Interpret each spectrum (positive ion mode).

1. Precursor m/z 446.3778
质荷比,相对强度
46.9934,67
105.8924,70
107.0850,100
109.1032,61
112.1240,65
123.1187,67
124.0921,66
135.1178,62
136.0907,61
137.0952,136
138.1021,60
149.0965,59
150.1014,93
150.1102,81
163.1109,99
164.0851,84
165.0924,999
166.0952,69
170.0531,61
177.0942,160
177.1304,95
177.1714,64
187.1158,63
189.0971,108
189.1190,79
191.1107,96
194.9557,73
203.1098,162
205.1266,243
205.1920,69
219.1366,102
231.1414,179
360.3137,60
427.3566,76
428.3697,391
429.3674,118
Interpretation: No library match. No formula scored well. Small ions: 149.0965 C10H13O+, 135.1178 C10H15+, 107.0850 C8H11+. Observed at 13.1 min.

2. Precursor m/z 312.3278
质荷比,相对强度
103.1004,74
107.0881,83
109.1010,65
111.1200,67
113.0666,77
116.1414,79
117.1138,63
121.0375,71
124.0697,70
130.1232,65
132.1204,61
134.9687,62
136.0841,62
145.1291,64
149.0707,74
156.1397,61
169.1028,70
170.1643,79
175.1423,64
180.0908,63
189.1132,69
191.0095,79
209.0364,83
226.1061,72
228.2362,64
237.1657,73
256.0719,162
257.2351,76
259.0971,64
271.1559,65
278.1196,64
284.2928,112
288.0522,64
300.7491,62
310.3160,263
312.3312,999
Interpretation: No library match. No formula scored well. Small ions: 130.1232 C7H16NO+, 109.1010 C8H13+. Observed at 13.1 min.

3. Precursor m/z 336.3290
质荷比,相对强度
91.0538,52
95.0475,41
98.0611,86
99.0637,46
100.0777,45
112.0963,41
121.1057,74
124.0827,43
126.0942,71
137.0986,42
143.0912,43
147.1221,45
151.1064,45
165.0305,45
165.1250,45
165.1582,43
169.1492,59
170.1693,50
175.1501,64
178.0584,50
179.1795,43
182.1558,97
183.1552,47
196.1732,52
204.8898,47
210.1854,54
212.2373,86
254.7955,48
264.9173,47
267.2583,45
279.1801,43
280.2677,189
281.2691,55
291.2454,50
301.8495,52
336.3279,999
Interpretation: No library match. No formula scored well. Losses from the precursor: C4H8 to 280.2677. Small ions: 98.0611 C5H8NO+, 91.0538 C7H7+. Possible markers: 91.0538 (benzyl or tropylium). Observed at 13.2 min.

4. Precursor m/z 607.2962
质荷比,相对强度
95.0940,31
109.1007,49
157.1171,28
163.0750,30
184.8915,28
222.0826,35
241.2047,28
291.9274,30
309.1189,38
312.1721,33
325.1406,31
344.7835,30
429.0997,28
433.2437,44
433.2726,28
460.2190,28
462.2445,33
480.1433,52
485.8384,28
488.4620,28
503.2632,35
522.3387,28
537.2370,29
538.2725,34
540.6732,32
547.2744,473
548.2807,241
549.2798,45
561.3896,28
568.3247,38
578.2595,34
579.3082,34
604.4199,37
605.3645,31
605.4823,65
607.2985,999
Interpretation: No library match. No formula scored well. Losses from the precursor: C2H4O2 to 547.2744. Small ions: 109.1007 C8H13+. Observed at 13.3 min.

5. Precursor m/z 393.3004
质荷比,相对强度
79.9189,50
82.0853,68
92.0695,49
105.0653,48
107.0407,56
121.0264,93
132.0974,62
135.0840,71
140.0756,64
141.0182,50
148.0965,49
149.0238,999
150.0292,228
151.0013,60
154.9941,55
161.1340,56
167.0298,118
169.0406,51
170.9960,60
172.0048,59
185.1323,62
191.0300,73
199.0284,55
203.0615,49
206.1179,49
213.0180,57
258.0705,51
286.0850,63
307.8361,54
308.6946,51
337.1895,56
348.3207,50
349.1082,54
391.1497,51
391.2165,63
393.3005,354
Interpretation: Ion formula probably C24H41O4+. Estimated probability 0.86. Observed at 13.4 min.
Annotated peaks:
  141.0182 = C6H5O4+
  149.0238 = C8H5O3+
  185.1323 = C14H17+
  393.3005 = precursor

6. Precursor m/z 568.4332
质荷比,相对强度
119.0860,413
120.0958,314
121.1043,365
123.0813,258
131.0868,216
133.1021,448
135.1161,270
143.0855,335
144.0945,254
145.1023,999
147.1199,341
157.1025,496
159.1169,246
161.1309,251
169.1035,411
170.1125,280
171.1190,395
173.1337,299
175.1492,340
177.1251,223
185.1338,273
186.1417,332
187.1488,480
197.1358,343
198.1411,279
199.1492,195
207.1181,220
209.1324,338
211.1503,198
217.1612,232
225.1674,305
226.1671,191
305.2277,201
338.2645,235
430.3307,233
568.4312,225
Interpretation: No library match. No formula scored well. Small ions: 159.1169 C12H15+, 143.0855 C11H11+, 133.1021 C10H13+, 123.0813 C8H11O+, 119.0860 C9H11+. Observed at 13.5 min.

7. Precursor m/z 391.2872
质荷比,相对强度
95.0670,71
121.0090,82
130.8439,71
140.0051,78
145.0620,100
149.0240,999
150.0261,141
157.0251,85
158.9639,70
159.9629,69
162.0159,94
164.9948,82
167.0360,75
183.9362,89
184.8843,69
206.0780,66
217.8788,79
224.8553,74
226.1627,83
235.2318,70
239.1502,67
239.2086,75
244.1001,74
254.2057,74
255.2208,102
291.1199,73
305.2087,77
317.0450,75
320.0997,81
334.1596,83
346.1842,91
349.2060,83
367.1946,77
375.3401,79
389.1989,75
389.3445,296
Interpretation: Ion formula probably C24H39O4+. This scan alone may not settle the call. Estimated probability 0.76. Observed at 13.6 min.
Annotated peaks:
  149.0240 = C8H5O3+
  305.2087 = C19H29O3+

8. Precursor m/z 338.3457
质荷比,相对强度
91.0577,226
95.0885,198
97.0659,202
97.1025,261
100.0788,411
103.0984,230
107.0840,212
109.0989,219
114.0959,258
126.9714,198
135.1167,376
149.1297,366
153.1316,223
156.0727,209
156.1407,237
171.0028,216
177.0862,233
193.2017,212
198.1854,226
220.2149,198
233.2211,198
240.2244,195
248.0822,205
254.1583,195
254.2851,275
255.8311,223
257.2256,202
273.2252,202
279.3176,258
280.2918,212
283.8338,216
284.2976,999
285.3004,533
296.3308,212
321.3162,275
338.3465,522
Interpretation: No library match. No formula scored well. Small ions: 135.1167 C10H15+, 103.0984 C3H11N4+, 97.0659 C6H9O+. Observed at 13.6 min.

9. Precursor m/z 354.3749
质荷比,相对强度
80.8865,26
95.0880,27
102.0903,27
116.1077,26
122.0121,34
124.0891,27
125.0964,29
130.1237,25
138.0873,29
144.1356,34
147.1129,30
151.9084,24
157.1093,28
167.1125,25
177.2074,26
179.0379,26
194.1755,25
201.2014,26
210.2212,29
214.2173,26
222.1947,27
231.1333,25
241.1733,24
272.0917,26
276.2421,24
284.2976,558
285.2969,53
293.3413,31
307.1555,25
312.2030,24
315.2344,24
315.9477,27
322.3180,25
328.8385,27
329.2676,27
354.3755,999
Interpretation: Ion formula probably C23H48NO+. Observed at 13.8 min.

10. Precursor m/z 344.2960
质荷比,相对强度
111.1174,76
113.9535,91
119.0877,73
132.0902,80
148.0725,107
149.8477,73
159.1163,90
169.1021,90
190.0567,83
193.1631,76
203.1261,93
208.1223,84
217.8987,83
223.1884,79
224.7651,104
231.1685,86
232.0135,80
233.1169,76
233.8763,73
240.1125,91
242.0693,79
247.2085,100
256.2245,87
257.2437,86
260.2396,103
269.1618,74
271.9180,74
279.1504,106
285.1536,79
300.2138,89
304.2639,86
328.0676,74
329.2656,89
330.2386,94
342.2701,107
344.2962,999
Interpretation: Ion formula probably C23H38NO+. This scan alone may not settle the call. Observed at 13.9 min.

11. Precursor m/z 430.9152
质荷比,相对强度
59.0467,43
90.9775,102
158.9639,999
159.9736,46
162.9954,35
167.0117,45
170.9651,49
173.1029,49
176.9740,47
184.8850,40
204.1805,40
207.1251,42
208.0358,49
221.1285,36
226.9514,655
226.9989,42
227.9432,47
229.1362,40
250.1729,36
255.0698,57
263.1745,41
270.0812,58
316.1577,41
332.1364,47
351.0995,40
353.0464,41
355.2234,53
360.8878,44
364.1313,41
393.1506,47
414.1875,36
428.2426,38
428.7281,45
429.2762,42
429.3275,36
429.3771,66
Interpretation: Likely inorganic or metal-containing ion. This scan alone may not settle the call. Estimated probability 0.73. Observed at 16.2 min.

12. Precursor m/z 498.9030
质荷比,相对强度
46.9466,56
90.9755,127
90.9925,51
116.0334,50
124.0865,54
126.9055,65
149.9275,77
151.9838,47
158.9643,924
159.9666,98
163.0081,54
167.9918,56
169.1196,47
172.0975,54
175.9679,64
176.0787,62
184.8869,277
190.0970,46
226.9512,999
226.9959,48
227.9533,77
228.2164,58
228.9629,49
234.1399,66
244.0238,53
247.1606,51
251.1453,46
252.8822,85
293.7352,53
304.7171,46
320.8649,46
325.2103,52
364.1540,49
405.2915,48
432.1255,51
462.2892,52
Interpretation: Likely inorganic or metal-containing ion. This scan alone may not settle the call. Estimated probability 0.76. Observed at 16.2 min.

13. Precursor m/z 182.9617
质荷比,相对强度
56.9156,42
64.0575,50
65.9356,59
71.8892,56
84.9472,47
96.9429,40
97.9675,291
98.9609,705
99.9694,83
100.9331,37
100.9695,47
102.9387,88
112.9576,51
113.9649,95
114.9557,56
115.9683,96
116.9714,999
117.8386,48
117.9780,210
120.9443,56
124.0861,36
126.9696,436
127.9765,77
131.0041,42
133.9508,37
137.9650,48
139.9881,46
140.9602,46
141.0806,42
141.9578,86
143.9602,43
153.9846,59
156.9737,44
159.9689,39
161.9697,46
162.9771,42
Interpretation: Likely inorganic or metal-containing ion. Estimated probability 0.80. Observed at 16.3 min.

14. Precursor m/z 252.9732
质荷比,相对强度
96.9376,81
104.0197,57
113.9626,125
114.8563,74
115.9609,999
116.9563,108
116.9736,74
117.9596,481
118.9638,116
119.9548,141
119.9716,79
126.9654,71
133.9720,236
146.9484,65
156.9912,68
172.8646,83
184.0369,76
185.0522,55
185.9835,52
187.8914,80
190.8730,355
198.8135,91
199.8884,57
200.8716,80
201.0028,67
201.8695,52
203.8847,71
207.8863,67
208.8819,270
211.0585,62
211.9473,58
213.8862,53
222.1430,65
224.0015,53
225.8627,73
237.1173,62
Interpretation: Likely inorganic or metal-containing ion. This scan alone may not settle the call. Estimated probability 0.59. Observed at 16.4 min.

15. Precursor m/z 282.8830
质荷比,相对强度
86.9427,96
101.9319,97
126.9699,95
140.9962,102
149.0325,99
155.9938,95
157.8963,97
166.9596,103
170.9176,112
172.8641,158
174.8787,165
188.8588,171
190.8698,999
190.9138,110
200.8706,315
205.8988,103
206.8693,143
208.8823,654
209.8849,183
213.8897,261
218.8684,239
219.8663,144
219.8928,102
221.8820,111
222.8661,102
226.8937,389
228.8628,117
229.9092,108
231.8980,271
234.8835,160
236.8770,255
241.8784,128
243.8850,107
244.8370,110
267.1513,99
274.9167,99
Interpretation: Ion formula probably C7H5BrClO3S+. This scan alone may not settle the call. Much of the strong signal is not assigned to this ion. Observed at 16.5 min.

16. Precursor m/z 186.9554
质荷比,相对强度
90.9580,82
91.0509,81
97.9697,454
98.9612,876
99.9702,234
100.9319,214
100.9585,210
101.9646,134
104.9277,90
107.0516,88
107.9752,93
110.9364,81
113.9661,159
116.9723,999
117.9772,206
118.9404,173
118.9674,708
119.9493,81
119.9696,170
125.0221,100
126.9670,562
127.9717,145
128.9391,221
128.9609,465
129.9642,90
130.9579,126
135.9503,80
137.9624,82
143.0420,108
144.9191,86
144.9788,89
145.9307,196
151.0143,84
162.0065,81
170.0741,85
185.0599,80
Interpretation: Likely inorganic or metal-containing ion. Estimated probability 0.80. Observed at 16.5 min.

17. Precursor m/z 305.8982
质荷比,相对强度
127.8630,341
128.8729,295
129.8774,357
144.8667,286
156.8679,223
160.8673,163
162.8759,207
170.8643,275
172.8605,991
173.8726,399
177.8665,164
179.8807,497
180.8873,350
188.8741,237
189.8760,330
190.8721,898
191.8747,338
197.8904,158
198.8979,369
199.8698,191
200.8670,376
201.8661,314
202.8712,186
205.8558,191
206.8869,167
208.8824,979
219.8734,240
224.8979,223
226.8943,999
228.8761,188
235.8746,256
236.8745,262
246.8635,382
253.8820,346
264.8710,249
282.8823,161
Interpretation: Likely inorganic or metal-containing ion. This scan alone may not settle the call. Estimated probability 0.75. Observed at 16.8 min.

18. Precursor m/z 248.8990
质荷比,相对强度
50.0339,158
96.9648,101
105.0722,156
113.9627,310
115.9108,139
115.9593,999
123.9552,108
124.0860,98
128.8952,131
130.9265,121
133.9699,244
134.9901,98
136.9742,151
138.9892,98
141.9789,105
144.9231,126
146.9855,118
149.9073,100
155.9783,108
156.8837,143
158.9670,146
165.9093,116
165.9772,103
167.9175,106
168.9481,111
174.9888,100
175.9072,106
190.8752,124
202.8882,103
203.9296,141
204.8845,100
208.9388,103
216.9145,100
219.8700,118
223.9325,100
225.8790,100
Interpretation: Likely inorganic or metal-containing ion. This scan alone may not settle the call. Estimated probability 0.76. Observed at 16.9 min.

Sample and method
The study covers: Homo sapiens, Rattus norvegicus
Instrument: maXis
Preparation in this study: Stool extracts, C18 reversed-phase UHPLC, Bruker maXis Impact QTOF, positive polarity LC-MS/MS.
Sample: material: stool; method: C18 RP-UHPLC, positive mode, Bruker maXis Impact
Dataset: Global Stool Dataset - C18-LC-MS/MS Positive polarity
